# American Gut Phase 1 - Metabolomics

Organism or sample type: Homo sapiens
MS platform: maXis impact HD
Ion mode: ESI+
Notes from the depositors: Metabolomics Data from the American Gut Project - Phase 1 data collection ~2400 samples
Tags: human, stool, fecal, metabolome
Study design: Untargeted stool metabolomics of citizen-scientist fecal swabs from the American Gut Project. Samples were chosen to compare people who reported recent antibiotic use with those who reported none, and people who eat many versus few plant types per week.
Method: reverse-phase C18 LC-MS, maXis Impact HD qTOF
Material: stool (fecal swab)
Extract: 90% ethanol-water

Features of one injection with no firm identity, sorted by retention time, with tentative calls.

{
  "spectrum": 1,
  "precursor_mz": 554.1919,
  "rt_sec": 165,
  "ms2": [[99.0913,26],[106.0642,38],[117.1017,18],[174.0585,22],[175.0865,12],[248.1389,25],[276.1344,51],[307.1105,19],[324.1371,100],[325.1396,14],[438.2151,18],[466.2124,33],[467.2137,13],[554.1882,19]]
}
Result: Likely formula C23H31N5O9S ([M+H]+, ion C23H32N5O9S+). Likely class: Carboxylic acids and derivatives. (p = 0.81).
Candidates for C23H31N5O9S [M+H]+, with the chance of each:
- CCN(CCNC(=O)NC(C(=O)NC(C(=O)O)C1NC(C(=O)O)C(C)(C)S1)c1ccccc1)C(=O)C(=O)O: 28%
- other: 72%
Fragment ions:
- m/z 99.0913 C5H11N2+
- m/z 106.0642 C7H8N+
- m/z 117.1017 C5H13N2O+
- m/z 174.0585 C7H12NO2S+
- m/z 175.0865 C10H11N2O+
- m/z 248.1389 C13H18N3O2+
- m/z 276.1344 C14H18N3O3+
- m/z 307.1105 C15H19N2O3S+
- m/z 324.1371 C15H22N3O3S+
- m/z 438.2151 C20H32N5O4S+ (C3O5 lost)
- m/z 466.2124 C21H32N5O5S+ (C2O4 lost)
- m/z 554.1882 C23H32N5O9S+ (precursor)

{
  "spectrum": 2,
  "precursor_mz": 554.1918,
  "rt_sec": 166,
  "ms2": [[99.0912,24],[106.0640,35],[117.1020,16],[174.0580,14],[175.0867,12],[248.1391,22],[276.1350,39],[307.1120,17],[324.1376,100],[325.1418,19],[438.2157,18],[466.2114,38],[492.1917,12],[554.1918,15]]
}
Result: Likely formula C23H31N5O9S ([M+H]+, ion C23H32N5O9S+). (p = 0.81).
Candidates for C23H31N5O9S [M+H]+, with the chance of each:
- CCN(CCNC(=O)NC(C(=O)NC(C(=O)O)C1NC(C(=O)O)C(C)(C)S1)c1ccccc1)C(=O)C(=O)O: 28%
- other: 72%
Fragment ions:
- m/z 99.0912 C5H11N2+
- m/z 106.0640 C7H8N+
- m/z 117.1020 C5H13N2O+
- m/z 174.0580 C7H12NO2S+
- m/z 175.0867 C10H11N2O+
- m/z 248.1391 C13H18N3O2+
- m/z 438.2157 C20H32N5O4S+ (C3O5 lost)
- m/z 466.2114 C21H32N5O5S+ (C2O4 lost)
- m/z 492.1917 C22H30N5O6S+ (CH2O3 lost)
- m/z 554.1918 C23H32N5O9S+ (precursor)

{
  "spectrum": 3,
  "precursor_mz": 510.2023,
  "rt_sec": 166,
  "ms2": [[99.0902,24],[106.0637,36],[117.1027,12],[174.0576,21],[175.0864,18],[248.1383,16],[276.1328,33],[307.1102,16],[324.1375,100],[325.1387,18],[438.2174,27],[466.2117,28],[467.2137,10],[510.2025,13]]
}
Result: Ion formula probably C22H32N5O7S+. (p = 0.56).
Fragment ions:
- m/z 117.1027 C5H13N2O+
- m/z 174.0576 C7H12NO2S+
- m/z 175.0864 C10H11N2O+
- m/z 248.1383 C13H18N3O2+
- m/z 276.1328 C14H18N3O3+
- m/z 307.1102 C15H19N2O3S+
- m/z 324.1375 C15H22N3O3S+ (C7H10N2O4 lost)
- m/z 438.2174 C20H32N5O4S+ (C2O3 lost)
- m/z 466.2117 C21H32N5O5S+ (CO2 lost)
- m/z 510.2025 C22H32N5O7S+ (precursor)

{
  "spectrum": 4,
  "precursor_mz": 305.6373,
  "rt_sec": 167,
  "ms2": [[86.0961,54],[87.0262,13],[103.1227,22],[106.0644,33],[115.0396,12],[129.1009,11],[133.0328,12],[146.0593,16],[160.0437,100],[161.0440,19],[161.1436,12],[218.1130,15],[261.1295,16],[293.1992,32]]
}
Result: By mass alone: 103.1227 C5H15N2+, 86.0961 C5H12N+. Often a marker: 86.0961 (leucine or isoleucine immonium); isomers are possible. No confident formula. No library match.

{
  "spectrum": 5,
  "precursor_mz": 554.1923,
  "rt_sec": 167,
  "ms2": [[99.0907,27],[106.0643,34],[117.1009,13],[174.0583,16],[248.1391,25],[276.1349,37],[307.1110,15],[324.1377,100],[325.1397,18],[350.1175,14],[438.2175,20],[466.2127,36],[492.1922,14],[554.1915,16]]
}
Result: Likely formula C23H31N5O9S ([M+H]+, ion C23H32N5O9S+). Likely class: Carboxylic acids and derivatives. (p = 0.81).
Candidates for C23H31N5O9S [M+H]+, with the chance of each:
- CCN(CCNC(=O)NC(C(=O)NC(C(=O)O)C1NC(C(=O)O)C(C)(C)S1)c1ccccc1)C(=O)C(=O)O: 28%
- other: 72%
Fragment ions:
- m/z 99.0907 C5H11N2+
- m/z 106.0643 C7H8N+
- m/z 174.0583 C7H12NO2S+
- m/z 248.1391 C13H18N3O2+
- m/z 307.1110 C15H19N2O3S+
- m/z 438.2175 C20H32N5O4S+ (C3O5 lost)
- m/z 466.2127 C21H32N5O5S+ (C2O4 lost)
- m/z 492.1922 C22H30N5O6S+ (CH2O3 lost)
- m/z 554.1915 C23H32N5O9S+ (precursor)

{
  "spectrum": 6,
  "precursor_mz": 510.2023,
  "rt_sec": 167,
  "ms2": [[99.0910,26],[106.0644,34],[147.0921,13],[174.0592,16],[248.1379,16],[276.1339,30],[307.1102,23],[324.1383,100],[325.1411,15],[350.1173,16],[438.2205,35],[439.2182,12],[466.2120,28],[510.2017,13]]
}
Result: Ion formula probably C22H32N5O7S+. (p = 0.56).
Fragment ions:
- m/z 99.0910 C5H11N2+
- m/z 106.0644 C7H8N+
- m/z 147.0921 C9H11N2+
- m/z 248.1379 C13H18N3O2+
- m/z 276.1339 C14H18N3O3+
- m/z 307.1102 C15H19N2O3S+
- m/z 350.1173 C16H20N3O4S+ (C6H12N2O3 lost)
- m/z 438.2205 C21H32N3O7+ (CN2S lost)
- m/z 439.2182 C20H31N4O7+ (C2HNS lost)
- m/z 466.2120 C21H32N5O5S+ (CO2 lost)
- m/z 510.2017 C22H32N5O7S+ (precursor)

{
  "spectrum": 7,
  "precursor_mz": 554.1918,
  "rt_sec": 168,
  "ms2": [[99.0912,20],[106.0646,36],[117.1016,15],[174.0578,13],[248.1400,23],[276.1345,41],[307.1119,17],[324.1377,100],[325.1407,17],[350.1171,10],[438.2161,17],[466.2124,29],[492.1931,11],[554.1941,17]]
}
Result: Likely formula C23H31N5O9S ([M+H]+, ion C23H32N5O9S+). (p = 0.81).
Candidates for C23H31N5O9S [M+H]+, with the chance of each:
- CCN(CCNC(=O)NC(C(=O)NC(C(=O)O)C1NC(C(=O)O)C(C)(C)S1)c1ccccc1)C(=O)C(=O)O: 28%
- other: 72%
Fragment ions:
- m/z 99.0912 C5H11N2+
- m/z 106.0646 C7H8N+
- m/z 117.1016 C5H13N2O+
- m/z 174.0578 C7H12NO2S+
- m/z 276.1345 C14H18N3O3+
- m/z 438.2161 C20H32N5O4S+ (C3O5 lost)
- m/z 466.2124 C21H32N5O5S+ (C2O4 lost)
- m/z 492.1931 C22H30N5O6S+ (CH2O3 lost)
- m/z 554.1941 C23H32N5O9S+ (precursor)

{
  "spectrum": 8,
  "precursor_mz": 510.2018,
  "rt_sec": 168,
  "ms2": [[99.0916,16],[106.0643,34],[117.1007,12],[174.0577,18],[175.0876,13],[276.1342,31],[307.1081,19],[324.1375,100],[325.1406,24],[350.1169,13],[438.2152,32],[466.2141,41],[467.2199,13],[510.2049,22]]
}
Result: Ion formula probably C22H32N5O7S+. (p = 0.56).
Fragment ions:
- m/z 99.0916 C5H11N2+
- m/z 106.0643 C7H8N+
- m/z 174.0577 C7H12NO2S+
- m/z 276.1342 C14H18N3O3+
- m/z 324.1375 C15H22N3O3S+ (C7H10N2O4 lost)
- m/z 350.1169 C16H20N3O4S+ (C6H12N2O3 lost)
- m/z 438.2152 C20H32N5O4S+ (C2O3 lost)
- m/z 510.2049 C22H32N5O7S+ (precursor)

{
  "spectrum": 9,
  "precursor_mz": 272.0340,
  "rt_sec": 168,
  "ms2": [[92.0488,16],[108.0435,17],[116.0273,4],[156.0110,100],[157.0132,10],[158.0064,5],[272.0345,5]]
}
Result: Tentative formulas, best first: C9H10N3O5S+ (92% of fragment height). If right, neutral C9H9N3O5S, [M+H]+. Assuming C9H10N3O5S+: peaks explained: 156.0110 C6H6NO2S+, 116.0273 C3H6N3S+, 108.0435 C6H6NO+, 92.0488 C6H6N+. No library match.

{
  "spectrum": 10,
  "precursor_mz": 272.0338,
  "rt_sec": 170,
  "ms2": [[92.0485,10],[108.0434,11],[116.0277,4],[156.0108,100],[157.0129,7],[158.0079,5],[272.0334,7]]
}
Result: Tentative formulas, best first: C9H10N3O5S+ (96% of fragment height). If right, neutral C9H9N3O5S, [M+H]+. Assuming C9H10N3O5S+: fragment formulas: 158.0079 C5H4NO5+, 156.0108 C6H6NO2S+, 116.0277 C3H6N3S+, 108.0434 C6H6NO+, 92.0485 C6H6N+. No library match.

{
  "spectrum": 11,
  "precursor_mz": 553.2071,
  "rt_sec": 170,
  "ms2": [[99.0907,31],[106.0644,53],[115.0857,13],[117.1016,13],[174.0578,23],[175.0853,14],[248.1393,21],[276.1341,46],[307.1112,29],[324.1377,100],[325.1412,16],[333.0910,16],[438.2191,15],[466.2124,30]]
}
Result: By mass alone: 117.1016 C5H13N2O+, 115.0857 C5H11N2O+, 106.0644 C7H8N+, 99.0907 C5H11N2+. Tentative formulas, best first: C23H33N6O8S+ (100% of fragment height). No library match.

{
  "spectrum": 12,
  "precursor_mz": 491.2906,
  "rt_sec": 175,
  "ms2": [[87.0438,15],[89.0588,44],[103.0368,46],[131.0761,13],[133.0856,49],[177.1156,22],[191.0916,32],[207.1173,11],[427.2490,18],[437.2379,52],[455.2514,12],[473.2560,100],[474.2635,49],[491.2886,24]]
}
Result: Neutral losses: NH3 to 474.2635. By mass alone: 89.0588 C4H9O2+, 87.0438 C4H7O2+. Often a marker: 89.0588 (polyethylene glycol unit); isomers are possible. No confident formula. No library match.

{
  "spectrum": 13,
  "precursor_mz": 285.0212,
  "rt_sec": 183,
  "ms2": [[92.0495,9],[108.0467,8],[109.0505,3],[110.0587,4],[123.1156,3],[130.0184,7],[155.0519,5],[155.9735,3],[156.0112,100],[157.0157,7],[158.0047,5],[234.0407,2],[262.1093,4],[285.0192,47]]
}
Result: [M+H]+ of C10H9ClN4O2S, probably Sulfachloropyridazine, Nc1ccc(S(=O)(=O)Nc2ccc(Cl)nn2)cc1. Likely class: Benzene and substituted derivatives. (p = 0.86).
Candidates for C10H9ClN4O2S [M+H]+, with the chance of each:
- Sulfachloropyridazine, Nc1ccc(S(=O)(=O)Nc2ccc(Cl)nn2)cc1: 86%
- Sulfaclozine, Nc1ccc(S(=O)(=O)Nc2cncc(Cl)n2)cc1: 4%
- other: 10%
Fragment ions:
- m/z 92.0495 C6H6N+ (C4H4ClN3O2S lost)
- m/z 156.0112 C6H6NO2S+ (C4H4ClN3 lost)
- m/z 285.0192 C10H10ClN4O2S+ (precursor)

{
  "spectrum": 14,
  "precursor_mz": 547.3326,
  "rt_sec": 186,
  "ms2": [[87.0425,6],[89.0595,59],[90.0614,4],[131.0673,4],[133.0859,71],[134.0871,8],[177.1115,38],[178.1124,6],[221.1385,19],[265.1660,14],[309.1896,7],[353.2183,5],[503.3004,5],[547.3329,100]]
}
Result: Tentatively dodecaethylene glycol, OCCOCCOCCOCCOCCOCCOCCOCCOCCOCCOCCOCCO (C24H50O13, [M+H]+). (p = 0.70).
Candidates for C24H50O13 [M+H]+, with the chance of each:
- dodecaethylene glycol, OCCOCCOCCOCCOCCOCCOCCOCCOCCOCCOCCOCCO: 70%
- other: 30%
Fragment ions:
- m/z 89.0595 C4H9O2+
- m/z 133.0859 C6H13O3+
- m/z 177.1115 C8H17O4+
- m/z 221.1385 C10H21O5+
- m/z 309.1896 C14H29O7+
- m/z 353.2183 C16H33O8+ (C8H18O5 lost)
- m/z 547.3329 C24H51O13+ (precursor)

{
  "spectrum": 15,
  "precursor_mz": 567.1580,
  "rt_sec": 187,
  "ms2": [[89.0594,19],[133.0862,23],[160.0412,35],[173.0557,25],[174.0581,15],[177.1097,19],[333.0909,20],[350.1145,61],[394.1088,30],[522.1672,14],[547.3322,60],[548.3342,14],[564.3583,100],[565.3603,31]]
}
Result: By mass alone: 133.0862 C6H13O3+, 89.0594 C4H9O2+. Often a marker: 133.0862 (polyethylene glycol unit), 89.0594 (polyethylene glycol unit); isomers are possible. No confident formula. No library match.

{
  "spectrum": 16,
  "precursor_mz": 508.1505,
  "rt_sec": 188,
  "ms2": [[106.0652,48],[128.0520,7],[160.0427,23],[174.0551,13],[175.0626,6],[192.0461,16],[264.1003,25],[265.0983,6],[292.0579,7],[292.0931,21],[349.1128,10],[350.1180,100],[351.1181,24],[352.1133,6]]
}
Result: Likely formula C21H25N5O8S ([M+H]+, ion C21H26N5O8S+). (p = 0.74).
Candidates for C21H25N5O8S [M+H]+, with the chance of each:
- CC1(C)SC2C(NC(=O)C(NC(=O)NCCNC(=O)C(=O)O)c3ccccc3)C(=O)N2C1C(=O)O (in silico): 13%
- other: 87%
Fragment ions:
- m/z 106.0652 C7H8N+
- m/z 128.0520 C6H10NS+
- m/z 160.0427 C6H10NO2S+
- m/z 174.0551 C10H8NO2+
- m/z 192.0461 C8H8N4S+•
- m/z 292.0579 C9H14N3O6S+
- m/z 351.1181 C16H19N2O7+ (C5H7N3OS lost)
- m/z 352.1133 C15H18N3O7+ (C6H8N2OS lost)

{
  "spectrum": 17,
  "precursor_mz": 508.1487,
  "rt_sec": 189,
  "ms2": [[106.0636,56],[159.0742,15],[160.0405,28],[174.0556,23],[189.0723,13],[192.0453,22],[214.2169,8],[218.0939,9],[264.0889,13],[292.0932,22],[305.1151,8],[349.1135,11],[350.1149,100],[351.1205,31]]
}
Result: Likely formula C21H25N5O8S ([M+H]+, ion C21H26N5O8S+). (p = 0.74).
Candidates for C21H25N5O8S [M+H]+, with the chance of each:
- CC1(C)SC2C(NC(=O)C(NC(=O)NCCNC(=O)C(=O)O)c3ccccc3)C(=O)N2C1C(=O)O (in silico): 20%
- other: 80%
Fragment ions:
- m/z 174.0556 C10H8NO2+
- m/z 189.0723 C12H13S+
- m/z 349.1135 C15H17N4O6+ (C6H9NO2S lost)

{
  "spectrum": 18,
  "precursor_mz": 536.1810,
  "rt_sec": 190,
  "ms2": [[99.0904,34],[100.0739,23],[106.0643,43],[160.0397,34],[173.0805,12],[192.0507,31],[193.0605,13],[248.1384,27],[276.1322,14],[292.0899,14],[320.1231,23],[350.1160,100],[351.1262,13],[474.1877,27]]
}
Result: Ion formula probably C23H30N5O8S+. (p = 0.64).
Candidates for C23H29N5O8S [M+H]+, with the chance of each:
- CCN1CCN(C(=O)NC(C(=O)NC(C(=O)O)C2NC(C(=O)O)C(C)(C)S2)c2ccccc2)C(=O)C1=O: 30%
- CCN(CCNC(=O)NC(C(=O)NC1C(=O)N2C1SC(C)(C)C2C(=O)O)c1ccccc1)C(=O)C(=O)O: 18%
- CCNCCN(C(=O)NC(C(=O)NC1C(=O)N2C1SC(C)(C)C2C(=O)O)c1ccccc1)C(=O)C(=O)O: 3%
- other: 49%
Fragment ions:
- m/z 106.0643 C7H8N+
- m/z 160.0397 C9H6NO2+
- m/z 173.0805 C8H13O4+
- m/z 193.0605 C9H9N2O3+
- m/z 248.1384 C13H18N3O2+
- m/z 276.1322 C14H18N3O3+
- m/z 350.1160 C16H20N3O4S+ (C7H10N2O4 lost)
- m/z 474.1877 C23H28N3O8+ (H2N2S lost)

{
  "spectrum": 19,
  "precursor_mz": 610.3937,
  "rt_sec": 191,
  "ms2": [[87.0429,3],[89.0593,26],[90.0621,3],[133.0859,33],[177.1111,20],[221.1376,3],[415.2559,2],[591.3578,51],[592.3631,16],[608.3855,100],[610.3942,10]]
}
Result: By mass alone: 133.0859 C6H13O3+, 89.0593 C4H9O2+. Often a marker: 133.0859 (polyethylene glycol unit), 89.0593 (polyethylene glycol unit); isomers are possible. No confident formula. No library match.

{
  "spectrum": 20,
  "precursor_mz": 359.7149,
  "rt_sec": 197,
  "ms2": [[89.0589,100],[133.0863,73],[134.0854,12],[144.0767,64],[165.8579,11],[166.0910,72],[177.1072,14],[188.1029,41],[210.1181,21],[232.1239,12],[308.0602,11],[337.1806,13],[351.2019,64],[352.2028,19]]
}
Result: By mass alone: 133.0863 C6H13O3+, 89.0589 C4H9O2+. Often a marker: 133.0863 (polyethylene glycol unit), 89.0589 (polyethylene glycol unit); isomers are possible. No confident formula. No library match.

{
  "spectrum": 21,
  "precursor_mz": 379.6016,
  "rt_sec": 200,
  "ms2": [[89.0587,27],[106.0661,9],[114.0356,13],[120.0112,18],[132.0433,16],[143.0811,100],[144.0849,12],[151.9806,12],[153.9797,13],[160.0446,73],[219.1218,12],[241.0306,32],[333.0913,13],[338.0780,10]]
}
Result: By mass alone: 143.0811 C6H11N2O2+, 89.0587 C4H9O2+. Often a marker: 89.0587 (polyethylene glycol unit); isomers are possible. No confident formula. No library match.

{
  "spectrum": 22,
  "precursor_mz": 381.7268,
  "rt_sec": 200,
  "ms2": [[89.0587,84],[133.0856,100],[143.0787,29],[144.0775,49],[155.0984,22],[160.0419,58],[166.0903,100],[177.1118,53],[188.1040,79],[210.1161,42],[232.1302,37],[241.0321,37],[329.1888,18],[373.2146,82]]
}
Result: By mass alone: 89.0587 C4H9O2+. Often a marker: 89.0587 (polyethylene glycol unit); isomers are possible. No confident formula. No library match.

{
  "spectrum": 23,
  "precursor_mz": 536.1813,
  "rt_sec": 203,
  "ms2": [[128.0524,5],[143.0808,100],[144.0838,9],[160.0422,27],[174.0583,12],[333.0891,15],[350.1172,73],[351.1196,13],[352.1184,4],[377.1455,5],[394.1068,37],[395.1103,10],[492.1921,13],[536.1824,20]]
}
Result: Likely CCN1CCN(C(=O)NC(C(=O)NC(C(=O)O)C2NC(C(=O)O)C(C)(C)S2)c2ccccc2)C(=O)C1=O or a close isomer (C23H29N5O8S, [M+H]+). Likely class: Carboxylic acids and derivatives. (p = 0.75).
Candidates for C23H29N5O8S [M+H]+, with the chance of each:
- CCN1CCN(C(=O)NC(C(=O)NC(C(=O)O)C2NC(C(=O)O)C(C)(C)S2)c2ccccc2)C(=O)C1=O: 75%
- other: 25%
Fragment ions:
- m/z 128.0524 C6H10NS+
- m/z 143.0808 C6H11N2O2+
- m/z 160.0422 C6H10NO2S+
- m/z 174.0583 C7H12NO2S+
- m/z 333.0891 C16H17N2O4S+
- m/z 350.1172 C16H20N3O4S+ (C7H10N2O4 lost)
- m/z 377.1455 C17H21N4O6+ (C6H9NO2S lost)
- m/z 394.1068 C17H20N3O6S+ (C6H10N2O2 lost)
- m/z 492.1921 C22H30N5O6S+ (CO2 lost)
- m/z 536.1824 C23H30N5O8S+ (precursor)

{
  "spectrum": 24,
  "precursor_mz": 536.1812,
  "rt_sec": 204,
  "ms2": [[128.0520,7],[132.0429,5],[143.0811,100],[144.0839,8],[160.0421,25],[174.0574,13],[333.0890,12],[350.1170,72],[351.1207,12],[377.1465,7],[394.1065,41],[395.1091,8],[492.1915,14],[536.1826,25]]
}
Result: Likely CCN1CCN(C(=O)NC(C(=O)NC(C(=O)O)C2NC(C(=O)O)C(C)(C)S2)c2ccccc2)C(=O)C1=O or a close isomer (C23H29N5O8S, [M+H]+). (p = 0.75).
Candidates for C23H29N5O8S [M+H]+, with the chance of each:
- CCN1CCN(C(=O)NC(C(=O)NC(C(=O)O)C2NC(C(=O)O)C(C)(C)S2)c2ccccc2)C(=O)C1=O: 75%
- other: 25%
Fragment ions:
- m/z 128.0520 C6H10NS+
- m/z 143.0811 C6H11N2O2+
- m/z 160.0421 C6H10NO2S+
- m/z 174.0574 C7H12NO2S+
- m/z 333.0890 C16H17N2O4S+
- m/z 350.1170 C16H20N3O4S+ (C7H10N2O4 lost)
- m/z 394.1065 C17H20N3O6S+ (C6H10N2O2 lost)
- m/z 492.1915 C22H30N5O6S+ (CO2 lost)
- m/z 536.1826 C23H30N5O8S+ (precursor)

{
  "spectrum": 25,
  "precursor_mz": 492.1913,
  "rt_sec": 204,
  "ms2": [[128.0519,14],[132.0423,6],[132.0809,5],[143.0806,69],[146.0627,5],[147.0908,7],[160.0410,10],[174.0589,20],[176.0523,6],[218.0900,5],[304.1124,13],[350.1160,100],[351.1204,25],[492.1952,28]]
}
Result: [M+H]+ of C22H29N5O6S, probably CCN1CCN(C(=O)NC(C(=O)NCC2NC(C(=O)O)C(C)(C)S2)c2ccccc2)C(=O)C1=O. (p = 0.75).
Candidates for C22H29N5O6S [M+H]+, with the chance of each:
- CCN1CCN(C(=O)NC(C(=O)NCC2NC(C(=O)O)C(C)(C)S2)c2ccccc2)C(=O)C1=O: 75%
- other: 25%
Fragment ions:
- m/z 128.0519 C6H10NS+
- m/z 132.0809 C9H10N+
- m/z 143.0806 C6H11N2O2+
- m/z 146.0627 C6H12NOS+
- m/z 147.0908 C9H11N2+
- m/z 174.0589 C7H12NO2S+
- m/z 176.0523 C10H10NS+
- m/z 350.1160 C16H20N3O4S+ (C6H10N2O2 lost)
- m/z 492.1952 C22H30N5O6S+ (precursor)

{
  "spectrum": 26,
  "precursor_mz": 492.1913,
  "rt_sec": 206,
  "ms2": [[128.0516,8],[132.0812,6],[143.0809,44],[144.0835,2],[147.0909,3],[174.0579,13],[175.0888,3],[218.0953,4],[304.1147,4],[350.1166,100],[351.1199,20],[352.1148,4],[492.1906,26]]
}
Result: [M+H]+ of C22H29N5O6S, probably CCN1CCN(C(=O)NC(C(=O)NCC2NC(C(=O)O)C(C)(C)S2)c2ccccc2)C(=O)C1=O. Likely class: Carboxylic acids and derivatives. (p = 0.77).
Candidates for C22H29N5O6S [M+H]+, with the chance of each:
- CCN1CCN(C(=O)NC(C(=O)NCC2NC(C(=O)O)C(C)(C)S2)c2ccccc2)C(=O)C1=O: 77%
- other: 23%
Fragment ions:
- m/z 128.0516 C6H10NS+
- m/z 132.0812 C9H10N+
- m/z 143.0809 C6H11N2O2+
- m/z 174.0579 C7H12NO2S+
- m/z 350.1166 C16H20N3O4S+ (C6H10N2O2 lost)
- m/z 492.1906 C22H30N5O6S+ (precursor)

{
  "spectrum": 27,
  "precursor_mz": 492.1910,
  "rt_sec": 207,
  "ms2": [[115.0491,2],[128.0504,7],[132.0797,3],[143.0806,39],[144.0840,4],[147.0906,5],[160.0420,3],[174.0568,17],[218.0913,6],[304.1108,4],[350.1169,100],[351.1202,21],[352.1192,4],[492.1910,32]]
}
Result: [M+H]+ of C22H29N5O6S, probably CCN1CCN(C(=O)NC(C(=O)NCC2NC(C(=O)O)C(C)(C)S2)c2ccccc2)C(=O)C1=O. Likely class: Carboxylic acids and derivatives. (p = 0.77).
Candidates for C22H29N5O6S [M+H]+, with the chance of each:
- CCN1CCN(C(=O)NC(C(=O)NCC2NC(C(=O)O)C(C)(C)S2)c2ccccc2)C(=O)C1=O: 77%
- other: 23%
Fragment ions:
- m/z 143.0806 C6H11N2O2+
- m/z 147.0906 C9H11N2+
- m/z 218.0913 C11H12N3O2+
- m/z 304.1108 C15H18N3O2S+ (C7H12N2O4 lost)
- m/z 350.1169 C16H20N3O4S+ (C6H10N2O2 lost)
- m/z 492.1910 C22H30N5O6S+ (precursor)

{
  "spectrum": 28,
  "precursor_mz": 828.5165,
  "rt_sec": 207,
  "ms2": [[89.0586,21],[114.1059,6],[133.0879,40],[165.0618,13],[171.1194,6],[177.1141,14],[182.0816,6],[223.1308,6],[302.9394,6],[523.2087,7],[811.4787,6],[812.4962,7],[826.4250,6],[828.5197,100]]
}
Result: Ion formula probably C36H78NO19+. A better scan would help confirm this.

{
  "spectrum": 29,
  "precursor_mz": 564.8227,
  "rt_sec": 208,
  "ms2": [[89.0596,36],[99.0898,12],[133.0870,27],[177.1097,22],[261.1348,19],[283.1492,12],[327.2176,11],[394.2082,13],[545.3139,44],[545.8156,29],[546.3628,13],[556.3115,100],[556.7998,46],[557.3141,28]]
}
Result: By mass alone: 89.0596 C4H9O2+. Often a marker: 89.0596 (polyethylene glycol unit); isomers are possible. No confident formula. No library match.
